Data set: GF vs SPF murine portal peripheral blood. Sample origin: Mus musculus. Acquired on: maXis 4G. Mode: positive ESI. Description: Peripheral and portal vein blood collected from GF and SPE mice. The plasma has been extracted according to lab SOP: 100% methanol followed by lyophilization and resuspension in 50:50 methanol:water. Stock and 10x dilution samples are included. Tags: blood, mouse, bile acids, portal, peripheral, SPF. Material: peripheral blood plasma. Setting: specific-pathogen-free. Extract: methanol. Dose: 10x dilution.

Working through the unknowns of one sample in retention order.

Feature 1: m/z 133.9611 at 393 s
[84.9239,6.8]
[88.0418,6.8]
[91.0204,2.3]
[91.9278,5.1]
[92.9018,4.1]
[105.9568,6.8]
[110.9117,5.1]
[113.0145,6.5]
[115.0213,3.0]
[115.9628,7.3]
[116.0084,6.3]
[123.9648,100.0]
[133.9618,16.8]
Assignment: Reads as inorganic or metal-containing ion. A better scan would help confirm this.

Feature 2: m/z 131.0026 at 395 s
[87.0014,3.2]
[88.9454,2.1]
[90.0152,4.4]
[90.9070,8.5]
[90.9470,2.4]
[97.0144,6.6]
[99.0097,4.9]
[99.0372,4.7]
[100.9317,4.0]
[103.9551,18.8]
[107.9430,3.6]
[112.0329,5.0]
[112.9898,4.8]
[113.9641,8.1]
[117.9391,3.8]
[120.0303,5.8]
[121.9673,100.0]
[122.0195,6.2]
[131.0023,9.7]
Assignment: Reads as inorganic or metal-containing ion.

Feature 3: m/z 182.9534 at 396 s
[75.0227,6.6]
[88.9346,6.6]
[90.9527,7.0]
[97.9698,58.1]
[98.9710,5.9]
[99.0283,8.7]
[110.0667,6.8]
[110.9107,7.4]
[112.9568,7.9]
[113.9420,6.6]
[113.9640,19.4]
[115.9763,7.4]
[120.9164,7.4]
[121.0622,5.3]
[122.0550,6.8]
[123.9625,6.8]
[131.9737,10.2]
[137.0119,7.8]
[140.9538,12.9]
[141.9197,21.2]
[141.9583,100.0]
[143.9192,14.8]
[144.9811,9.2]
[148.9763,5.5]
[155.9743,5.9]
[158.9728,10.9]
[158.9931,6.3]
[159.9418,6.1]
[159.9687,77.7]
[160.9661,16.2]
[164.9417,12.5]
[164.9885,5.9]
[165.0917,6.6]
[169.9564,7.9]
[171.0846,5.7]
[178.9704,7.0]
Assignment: Reads as inorganic or metal-containing ion.

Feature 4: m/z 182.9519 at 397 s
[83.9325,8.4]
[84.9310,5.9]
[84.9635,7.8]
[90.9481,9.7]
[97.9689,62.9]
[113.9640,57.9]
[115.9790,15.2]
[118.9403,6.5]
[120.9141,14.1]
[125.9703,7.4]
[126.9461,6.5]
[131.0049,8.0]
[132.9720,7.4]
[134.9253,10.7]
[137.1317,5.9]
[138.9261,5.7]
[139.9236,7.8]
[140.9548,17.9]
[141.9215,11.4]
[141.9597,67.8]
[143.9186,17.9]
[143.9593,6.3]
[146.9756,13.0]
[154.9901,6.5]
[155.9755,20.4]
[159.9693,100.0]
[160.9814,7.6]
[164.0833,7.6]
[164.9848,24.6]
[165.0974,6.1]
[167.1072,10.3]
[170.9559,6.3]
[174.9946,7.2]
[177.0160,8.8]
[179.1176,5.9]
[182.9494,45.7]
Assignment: Reads as inorganic or metal-containing ion.

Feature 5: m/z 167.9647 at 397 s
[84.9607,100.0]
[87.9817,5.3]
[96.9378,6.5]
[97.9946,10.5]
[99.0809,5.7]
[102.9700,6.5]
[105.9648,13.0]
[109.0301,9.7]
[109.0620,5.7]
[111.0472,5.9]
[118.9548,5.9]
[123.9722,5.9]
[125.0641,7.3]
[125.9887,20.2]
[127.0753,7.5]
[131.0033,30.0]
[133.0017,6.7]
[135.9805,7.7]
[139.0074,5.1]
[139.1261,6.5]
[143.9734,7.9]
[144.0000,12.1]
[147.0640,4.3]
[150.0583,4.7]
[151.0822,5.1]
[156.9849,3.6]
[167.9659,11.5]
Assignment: Reads as inorganic or metal-containing ion. A better scan would help confirm this.

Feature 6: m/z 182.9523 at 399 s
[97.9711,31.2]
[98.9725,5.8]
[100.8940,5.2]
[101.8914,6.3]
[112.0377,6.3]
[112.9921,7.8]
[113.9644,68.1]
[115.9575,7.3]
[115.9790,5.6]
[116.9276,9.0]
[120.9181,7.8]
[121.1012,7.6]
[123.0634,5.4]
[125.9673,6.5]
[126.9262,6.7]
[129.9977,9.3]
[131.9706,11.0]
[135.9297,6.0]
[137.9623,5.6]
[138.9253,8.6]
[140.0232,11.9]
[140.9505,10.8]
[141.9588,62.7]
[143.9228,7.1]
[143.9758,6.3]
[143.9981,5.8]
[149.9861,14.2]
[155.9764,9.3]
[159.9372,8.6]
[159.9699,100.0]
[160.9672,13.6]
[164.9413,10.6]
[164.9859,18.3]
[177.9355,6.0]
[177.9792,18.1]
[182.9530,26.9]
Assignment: Reads as inorganic or metal-containing ion.

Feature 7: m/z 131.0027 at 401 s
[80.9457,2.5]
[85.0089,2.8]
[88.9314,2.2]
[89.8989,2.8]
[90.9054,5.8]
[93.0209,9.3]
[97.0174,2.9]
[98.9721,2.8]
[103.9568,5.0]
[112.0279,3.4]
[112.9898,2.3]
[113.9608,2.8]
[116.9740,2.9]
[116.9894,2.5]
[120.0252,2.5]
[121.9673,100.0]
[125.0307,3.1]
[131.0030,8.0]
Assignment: Reads as inorganic or metal-containing ion.

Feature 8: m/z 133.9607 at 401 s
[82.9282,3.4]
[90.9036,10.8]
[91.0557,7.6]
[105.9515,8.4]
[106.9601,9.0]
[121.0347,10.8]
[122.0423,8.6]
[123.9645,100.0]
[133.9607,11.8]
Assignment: Reads as inorganic or metal-containing ion.

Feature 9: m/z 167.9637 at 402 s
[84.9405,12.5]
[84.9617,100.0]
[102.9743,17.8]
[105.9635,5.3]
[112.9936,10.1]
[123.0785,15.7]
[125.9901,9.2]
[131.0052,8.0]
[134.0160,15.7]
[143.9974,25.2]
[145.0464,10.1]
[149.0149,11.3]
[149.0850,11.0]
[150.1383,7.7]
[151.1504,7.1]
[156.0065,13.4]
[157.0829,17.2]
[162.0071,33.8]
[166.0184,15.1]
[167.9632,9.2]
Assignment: Reads as inorganic or metal-containing ion. A better scan would help confirm this.

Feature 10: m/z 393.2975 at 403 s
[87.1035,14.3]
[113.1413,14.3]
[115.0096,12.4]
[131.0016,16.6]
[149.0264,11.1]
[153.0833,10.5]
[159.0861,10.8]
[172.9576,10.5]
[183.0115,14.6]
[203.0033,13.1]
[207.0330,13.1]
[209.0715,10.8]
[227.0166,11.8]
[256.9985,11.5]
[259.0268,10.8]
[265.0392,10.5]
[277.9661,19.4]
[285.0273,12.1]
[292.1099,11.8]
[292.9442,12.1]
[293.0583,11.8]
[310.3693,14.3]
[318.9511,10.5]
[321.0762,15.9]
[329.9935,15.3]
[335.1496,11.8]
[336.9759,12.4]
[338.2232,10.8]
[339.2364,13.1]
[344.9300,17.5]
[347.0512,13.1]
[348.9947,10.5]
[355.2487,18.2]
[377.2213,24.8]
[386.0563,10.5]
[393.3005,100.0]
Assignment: Best ion formula, uncertain: C22H42NaO4+. Another ion of the same compound would help confirm this. Some main peaks are unassigned, so the spectrum may be mixed.

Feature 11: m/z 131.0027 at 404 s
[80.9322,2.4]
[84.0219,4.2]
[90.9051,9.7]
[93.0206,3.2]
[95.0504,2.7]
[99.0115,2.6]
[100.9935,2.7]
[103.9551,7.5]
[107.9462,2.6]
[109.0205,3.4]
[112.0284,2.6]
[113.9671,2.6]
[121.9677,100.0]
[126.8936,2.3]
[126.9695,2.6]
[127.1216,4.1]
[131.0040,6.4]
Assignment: Reads as inorganic or metal-containing ion.

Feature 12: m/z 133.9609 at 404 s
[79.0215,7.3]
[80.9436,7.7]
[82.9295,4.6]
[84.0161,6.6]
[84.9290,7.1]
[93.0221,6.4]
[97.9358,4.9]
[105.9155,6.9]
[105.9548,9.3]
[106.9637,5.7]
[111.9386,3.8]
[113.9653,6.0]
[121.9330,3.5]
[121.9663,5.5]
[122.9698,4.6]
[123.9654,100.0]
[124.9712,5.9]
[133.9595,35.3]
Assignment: Reads as inorganic or metal-containing ion. A better scan would help confirm this.

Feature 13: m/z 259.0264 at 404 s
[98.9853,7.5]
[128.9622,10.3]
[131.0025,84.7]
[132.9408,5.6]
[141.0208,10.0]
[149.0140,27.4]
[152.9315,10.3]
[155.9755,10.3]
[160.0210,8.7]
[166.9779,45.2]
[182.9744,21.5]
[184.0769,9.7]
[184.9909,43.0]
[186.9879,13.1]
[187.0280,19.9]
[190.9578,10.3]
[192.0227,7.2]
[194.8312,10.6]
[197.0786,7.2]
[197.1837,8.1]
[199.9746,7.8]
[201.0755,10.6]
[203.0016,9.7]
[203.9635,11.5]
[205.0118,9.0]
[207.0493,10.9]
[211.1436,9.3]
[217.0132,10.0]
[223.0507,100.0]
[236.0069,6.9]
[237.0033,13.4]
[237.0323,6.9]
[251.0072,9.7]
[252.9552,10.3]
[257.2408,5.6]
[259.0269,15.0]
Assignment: Candidate ion formulas, none certain: C13H8ClN2O2+ (score 0.23, explains 45%). Precursor loses HCl to 223.0507.

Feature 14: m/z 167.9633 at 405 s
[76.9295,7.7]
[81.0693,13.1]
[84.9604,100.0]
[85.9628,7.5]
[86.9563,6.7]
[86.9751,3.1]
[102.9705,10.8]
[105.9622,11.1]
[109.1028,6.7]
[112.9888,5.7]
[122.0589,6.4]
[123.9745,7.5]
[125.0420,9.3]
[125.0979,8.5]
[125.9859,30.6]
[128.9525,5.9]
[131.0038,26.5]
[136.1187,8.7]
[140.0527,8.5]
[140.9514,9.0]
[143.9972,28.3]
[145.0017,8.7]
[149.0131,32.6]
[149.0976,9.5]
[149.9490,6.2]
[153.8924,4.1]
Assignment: Reads as inorganic or metal-containing ion. A better scan would help confirm this.

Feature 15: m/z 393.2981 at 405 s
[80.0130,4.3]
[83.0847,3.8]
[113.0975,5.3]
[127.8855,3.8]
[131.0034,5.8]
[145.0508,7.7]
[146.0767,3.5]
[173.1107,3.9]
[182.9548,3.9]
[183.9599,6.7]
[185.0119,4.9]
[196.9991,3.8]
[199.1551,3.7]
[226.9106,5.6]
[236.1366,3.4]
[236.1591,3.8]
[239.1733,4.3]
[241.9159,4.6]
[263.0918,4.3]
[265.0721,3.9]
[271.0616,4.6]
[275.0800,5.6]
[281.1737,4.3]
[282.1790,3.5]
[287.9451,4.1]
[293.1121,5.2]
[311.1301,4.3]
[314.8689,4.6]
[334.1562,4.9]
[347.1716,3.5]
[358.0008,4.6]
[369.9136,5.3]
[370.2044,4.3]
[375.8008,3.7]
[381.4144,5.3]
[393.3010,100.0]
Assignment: Best ion formula, uncertain: C22H42NaO4+. Another ion of the same compound would help confirm this.

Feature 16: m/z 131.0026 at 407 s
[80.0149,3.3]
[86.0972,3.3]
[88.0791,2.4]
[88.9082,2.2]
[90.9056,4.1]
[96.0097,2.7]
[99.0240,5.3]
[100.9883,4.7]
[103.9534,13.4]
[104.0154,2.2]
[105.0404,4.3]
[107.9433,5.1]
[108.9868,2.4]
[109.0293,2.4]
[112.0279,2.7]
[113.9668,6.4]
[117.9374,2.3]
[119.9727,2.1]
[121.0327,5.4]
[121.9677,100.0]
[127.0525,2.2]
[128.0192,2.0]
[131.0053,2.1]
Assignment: Reads as inorganic or metal-containing ion.
